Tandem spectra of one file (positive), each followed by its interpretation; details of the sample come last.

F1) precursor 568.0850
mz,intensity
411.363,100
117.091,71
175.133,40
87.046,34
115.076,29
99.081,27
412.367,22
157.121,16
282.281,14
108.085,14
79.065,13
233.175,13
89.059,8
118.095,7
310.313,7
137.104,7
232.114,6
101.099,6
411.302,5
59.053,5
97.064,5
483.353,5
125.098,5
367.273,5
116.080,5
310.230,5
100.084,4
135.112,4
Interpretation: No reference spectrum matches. Formula: undetermined. Small ions: 89.059 C4H9O2+, 87.046 C4H7O2+. tR 10.3 min.

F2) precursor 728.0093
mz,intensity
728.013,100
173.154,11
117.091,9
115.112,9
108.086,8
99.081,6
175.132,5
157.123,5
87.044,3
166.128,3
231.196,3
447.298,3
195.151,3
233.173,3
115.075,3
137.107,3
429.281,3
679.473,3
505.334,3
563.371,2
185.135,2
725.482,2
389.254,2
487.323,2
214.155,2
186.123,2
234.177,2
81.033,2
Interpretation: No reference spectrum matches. Formula: undetermined. Small ions: 87.044 C4H7O2+. tR 10.6 min.

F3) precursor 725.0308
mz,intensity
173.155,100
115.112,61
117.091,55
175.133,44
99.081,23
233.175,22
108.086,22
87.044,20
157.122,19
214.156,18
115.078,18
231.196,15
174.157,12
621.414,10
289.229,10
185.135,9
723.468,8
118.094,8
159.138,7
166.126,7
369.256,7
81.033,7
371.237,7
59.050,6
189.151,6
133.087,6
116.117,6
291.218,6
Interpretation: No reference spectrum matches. Formula: undetermined. Small ions: 87.044 C4H7O2+, 59.050 C3H7O+. tR 10.6 min.

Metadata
Organism: Homo sapiens
MS platform: maXis
Preparation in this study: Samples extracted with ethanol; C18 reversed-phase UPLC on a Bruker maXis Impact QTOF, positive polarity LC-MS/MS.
Clinical group: healthy late preterm infant
Method: C18 RP-UPLC maXis Impact positive mode
Material: oral cavity swab
Tags: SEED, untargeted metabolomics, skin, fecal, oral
